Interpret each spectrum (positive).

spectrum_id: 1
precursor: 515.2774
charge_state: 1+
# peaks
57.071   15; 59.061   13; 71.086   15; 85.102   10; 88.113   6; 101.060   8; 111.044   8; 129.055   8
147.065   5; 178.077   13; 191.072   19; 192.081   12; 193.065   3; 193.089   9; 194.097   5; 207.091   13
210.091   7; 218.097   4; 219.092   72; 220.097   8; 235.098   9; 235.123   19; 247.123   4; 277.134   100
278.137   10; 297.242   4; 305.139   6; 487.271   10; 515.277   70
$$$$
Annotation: Low-mass fragments fit 88.113 C5H14N+, 85.102 C6H13+, 71.086 C5H11+, 59.061 C2H7N2+, 57.071 C4H9+. No confident formula. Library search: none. Observed at 1.9 min.

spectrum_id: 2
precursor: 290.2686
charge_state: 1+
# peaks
57.071   2 <C4H9+>; 70.066   7 <C4H8N+>; 86.097   8 <C5H12N+>; 88.076   16 <C4H10NO+>; 91.929   1; 102.092   9 <C5H12NO+>; 118.087   3 <C5H12NO2+>; 120.081   2
140.071   2; 228.232   44 <C14H30NO+ (loss of C2H6O2)>; 229.236   3; 233.165   7; 272.259   3 <C16H34NO2+ (loss of H2O)>; 290.269   100 <C16H36NO3+ precursor>
$$$$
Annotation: Tentatively 2-[decyl-[2-(2-hydroxyethoxy)ethyl]amino]ethanol, CCCCCCCCCCN(CCO)CCOCCO or a related isomer (C16H35NO3, [M+H]+). Confidence 0.67. Observed at 2.1 min.
Structure candidates for C16H35NO3 [M+H]+, most likely first: 2-[decyl-[2-(2-hydroxyethoxy)ethyl]amino]ethanol, CCCCCCCCCCN(CCO)CCOCCO 0.67; other 0.33

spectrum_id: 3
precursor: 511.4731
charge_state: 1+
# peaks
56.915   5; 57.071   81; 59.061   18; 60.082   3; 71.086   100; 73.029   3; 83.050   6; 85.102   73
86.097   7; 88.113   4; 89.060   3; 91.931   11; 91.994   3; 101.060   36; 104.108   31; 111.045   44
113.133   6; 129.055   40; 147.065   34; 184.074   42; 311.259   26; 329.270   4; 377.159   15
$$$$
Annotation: Low-mass fragments fit 113.133 C8H17+, 104.108 C5H14NO+, 86.097 C5H12N+, 85.102 C6H13+, 71.086 C5H11+, 59.061 C2H7N2+, 57.071 C4H9+. Often a marker: 104.108 (choline); isomers are possible. No confident formula. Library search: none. Observed at 2.0 min.

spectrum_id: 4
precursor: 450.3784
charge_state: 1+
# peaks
50.043   4; 57.071   2; 70.066   10 <C4H8N+>; 72.082   1; 84.082   2 <C5H10N+>; 86.097   3 <C5H12N+>; 89.060   3; 114.092   3 <C6H12NO+>
132.102   2 <C6H14NO2+>; 146.118   2 <C7H16NO2+>; 176.128   3 <C8H18NO3+>; 190.144   3 <C9H20NO3+>; 212.237   2 <C14H30N+>; 238.254   2; 256.263   2 <C16H34NO+>; 300.290   16 <C18H38NO2+>
301.292   1; 344.316   46 <C20H42NO3+>; 345.319   4; 388.343   5 <C22H46NO4+ (loss of C2H6O2)>; 450.379   100 <C24H52NO6+ precursor>
$$$$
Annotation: Tentatively CCCCCCCCCCCCN(CCOCCOCCO)CCOCCOCCO or a related isomer (C24H51NO6, [M+H]+). Confidence 0.52. Observed at 2.2 min.
Structure candidates for C24H51NO6 [M+H]+, most likely first: CCCCCCCCCCCCN(CCOCCOCCO)CCOCCOCCO 0.40; CCCCCCCCCCCCN(CCOCCO)CCOCCOCCOCCO (in silico) 0.04; other 0.56

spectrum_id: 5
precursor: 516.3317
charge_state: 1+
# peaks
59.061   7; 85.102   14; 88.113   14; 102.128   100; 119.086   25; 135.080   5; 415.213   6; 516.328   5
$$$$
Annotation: Tentative formulas, best first: C30H46NO6+ (88% of fragment height). Under C30H46NO6+: fragment formulas: 415.213 C24H31O6+, 135.080 C9H11O+, 119.086 C9H11+, 102.128 C6H16N+, 88.113 C5H14N+, 85.102 C6H13+. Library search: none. Observed at 2.3 min.

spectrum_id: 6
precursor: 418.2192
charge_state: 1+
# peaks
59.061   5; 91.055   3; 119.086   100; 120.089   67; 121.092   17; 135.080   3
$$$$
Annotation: Low-mass fragments fit 119.086 C9H11+, 59.061 C2H7N2+. No confident formula. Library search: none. Observed at 2.0 min.

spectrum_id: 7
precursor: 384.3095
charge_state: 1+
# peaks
59.050   2 <C3H7O+>; 59.061   1; 81.070   2 <C6H9+>; 87.045   1 <C4H7O2+>; 91.930   2; 95.086   1 <C7H11+>; 103.076   11 <C5H11O2+>; 119.050   1
119.086   15 <C9H11+>; 175.133   1; 359.970   1; 384.308   100 <C20H43NNaO4+ precursor>
$$$$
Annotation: Best ion formula, uncertain: C20H43NNaO4+. This ion alone may not settle the call. Confidence 0.88. Observed at 2.2 min.

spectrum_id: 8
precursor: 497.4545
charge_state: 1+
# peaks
57.071   90 <C4H9+>; 59.061   19; 71.086   92 <C5H11+>; 73.029   3; 83.050   5 <C5H7O+>; 83.061   22; 85.102   70 <C6H13+>; 87.045   3
88.113   5; 91.928   4; 91.933   6; 99.118   4; 101.060   42 <C5H9O2+>; 111.044   30 <C6H7O2+>; 113.133   4 <C8H17+>; 129.055   37 <C6H9O3+>
147.065   37 <C6H11O4+>; 277.135   3; 297.244   15 <C18H33O3+>; 311.259   5 <C19H35O3+>; 437.194   100; 438.197   27
$$$$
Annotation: Best ion formula, uncertain: C31H61O4+. Confidence 0.80. Observed at 2.1 min.

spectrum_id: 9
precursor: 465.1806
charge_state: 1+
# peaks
57.071   10 <C4H9+>; 71.050   5 <C4H7O+>; 83.050   32 <C5H7O+>; 97.005   3; 101.060   7 <C5H9O2+>; 117.010   37; 119.086   7 <C9H11+>; 135.080   4 <C9H11O+>
147.021   15 <C5H8O3P+>; 147.117   7 <C11H15+>; 153.046   15; 165.032   11 <C5H10O4P+>; 169.042   8; 175.016   54 <C6H8O4P+>; 181.026   27 <C5H10O5P+>; 227.046   7 <C10H12O4P+>
231.077   3; 275.068   9; 313.120   11 <C15H22O5P+>; 321.030   9 <C11H15O7P2+>; 331.131   89; 332.134   5; 369.183   9 <C19H30O5P+ (loss of CH5O3P)>; 377.091   26 <C15H23O7P2+ (loss of C5H12O)>
387.193   42; 409.117   15 <C16H27O8P2+ (loss of C4H8)>; 433.154   61 <C19H31O7P2+ (loss of CH4O)>; 434.158   6; 449.171   3; 465.181   100 <C20H35O8P2+ precursor>
$$$$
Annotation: Best ion formula, uncertain: C20H35O8P2+. This ion alone may not settle the call. Confidence 0.70. Observed at 2.3 min.

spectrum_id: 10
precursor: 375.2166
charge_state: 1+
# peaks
59.061   100; 80.949   6; 81.071   6 <C6H9+>; 88.113   51; 91.931   35; 95.086   9 <C7H11+>; 97.065   7 <C6H9O+>; 99.969   7
107.086   8 <C8H11+>; 113.060   7 <C6H9O2+>; 133.101   6 <C10H13+>; 135.081   31 <C9H11O+>; 158.820   6; 159.081   8 <C11H11O+>; 161.096   56 <C11H13O+>; 185.097   30 <C13H13O+>
187.112   26 <C13H15O+>; 199.112   6 <C14H15O+>; 206.971   7; 211.111   13 <C15H15O+>; 218.905   6; 251.143   14; 253.158   23 <C18H21O+>; 303.173   8 <C22H23O+ (loss of H8O4)>
321.186   13 <C22H25O2+ (loss of 3 H2O)>; 339.197   10 <C22H27O3+ (loss of 2 H2O)>; 357.206   40 <C22H29O4+ (loss of H2O)>; 375.215   11 <C22H31O5+ precursor>
$$$$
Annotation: The ion is C22H31O5+. Confidence 1.00. Observed at 2.0 min.

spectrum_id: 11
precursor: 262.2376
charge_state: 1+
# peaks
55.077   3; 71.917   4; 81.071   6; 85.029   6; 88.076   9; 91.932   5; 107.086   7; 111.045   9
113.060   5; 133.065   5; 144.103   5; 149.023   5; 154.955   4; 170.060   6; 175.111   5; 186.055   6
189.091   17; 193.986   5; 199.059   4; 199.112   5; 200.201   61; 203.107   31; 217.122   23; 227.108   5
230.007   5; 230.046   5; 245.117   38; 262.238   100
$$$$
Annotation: Best ion formula, uncertain: C14H32NO3+. This scan alone may not settle the call. Observed at 2.0 min.

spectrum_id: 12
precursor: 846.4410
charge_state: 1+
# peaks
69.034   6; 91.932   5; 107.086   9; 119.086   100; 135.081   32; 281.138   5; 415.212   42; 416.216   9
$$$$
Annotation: Low-mass fragments fit 119.086 C9H11+, 107.086 C8H11+. No confident formula. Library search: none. Observed at 2.2 min.

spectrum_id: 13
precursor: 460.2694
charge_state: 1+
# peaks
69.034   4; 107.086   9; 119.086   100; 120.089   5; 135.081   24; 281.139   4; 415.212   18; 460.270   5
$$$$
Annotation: Neutral losses: C2H7N to 415.212. Tentative formulas, best first: C26H38NO6+ (88% of fragment height). Under C26H38NO6+: main product ions: 415.212 C24H31O6+, 281.139 C15H21O5+, 135.081 C9H11O+, 119.086 C9H11+, 107.086 C8H11+, 69.034 C4H5O+. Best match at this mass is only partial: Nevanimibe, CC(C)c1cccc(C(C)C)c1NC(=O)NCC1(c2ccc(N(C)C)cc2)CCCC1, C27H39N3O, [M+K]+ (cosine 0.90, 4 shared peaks). Observed at 2.1 min.

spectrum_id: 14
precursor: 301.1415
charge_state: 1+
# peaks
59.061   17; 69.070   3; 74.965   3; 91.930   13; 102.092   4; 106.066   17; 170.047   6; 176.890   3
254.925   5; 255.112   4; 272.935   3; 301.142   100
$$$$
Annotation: Low-mass fragments fit 106.066 C7H8N+, 69.070 C5H9+, 59.061 C2H7N2+. No confident formula. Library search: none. Observed at 2.0 min.

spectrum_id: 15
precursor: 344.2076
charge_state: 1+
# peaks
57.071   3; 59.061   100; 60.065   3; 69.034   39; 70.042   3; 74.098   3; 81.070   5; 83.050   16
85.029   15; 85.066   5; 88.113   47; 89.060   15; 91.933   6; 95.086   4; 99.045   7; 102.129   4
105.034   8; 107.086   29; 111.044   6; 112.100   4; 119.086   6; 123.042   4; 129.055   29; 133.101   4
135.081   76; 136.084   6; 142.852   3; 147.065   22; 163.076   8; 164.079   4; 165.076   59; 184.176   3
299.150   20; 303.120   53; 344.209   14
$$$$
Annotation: Neutral losses: C2H7N to 299.150. Low-mass fragments fit 119.086 C9H11+, 107.086 C8H11+, 89.060 C4H9O2+, 88.113 C5H14N+, 85.029 C4H5O2+, 81.070 C6H9+, 59.061 C2H7N2+. No confident formula. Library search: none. Observed at 1.9 min.

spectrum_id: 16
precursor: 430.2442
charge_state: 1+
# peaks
81.071   12 <C6H9+>; 84.081   11 <C5H10N+ tetrahydropyridinium (piperidine type)>; 99.045   12 <C5H7O2+>; 102.092   11 <C5H12NO+>; 115.039   20 <C5H7O3+ from *C(=O)CCC(=O)OC>; 123.117   28 <C9H15+>; 159.065   33 <C7H11O4+ from *CCOC(=O)CCC(=O)OC>; 176.091   4 <C7H14NO4+>
207.092   9; 216.123   100 <C10H18NO4+>; 217.126   5; 242.139   6 <C12H20NO4+>; 430.244   75 <C21H36NO8+ precursor>
$$$$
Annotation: [M+H]+ of C21H35NO8, probably COC(=O)CCC(=O)OCCN1C(C)(C)CC(OC(=O)CCC(=O)OC)CC1(C)C. Confidence 0.78. Observed at 2.0 min.
Structure candidates for C21H35NO8 [M+H]+, most likely first: COC(=O)CCC(=O)OCCN1C(C)(C)CC(OC(=O)CCC(=O)OC)CC1(C)C 0.78; other 0.22

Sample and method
Organism: Homo sapiens
MS platform: Q-Exactive
Preparation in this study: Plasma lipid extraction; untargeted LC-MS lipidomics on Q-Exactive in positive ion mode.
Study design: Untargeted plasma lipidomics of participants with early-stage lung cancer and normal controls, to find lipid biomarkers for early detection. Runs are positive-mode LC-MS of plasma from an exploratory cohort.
Clinical group: early-stage lung cancer
Material: plasma
Method: positive mode LC-MS, Q-Exactive
Project: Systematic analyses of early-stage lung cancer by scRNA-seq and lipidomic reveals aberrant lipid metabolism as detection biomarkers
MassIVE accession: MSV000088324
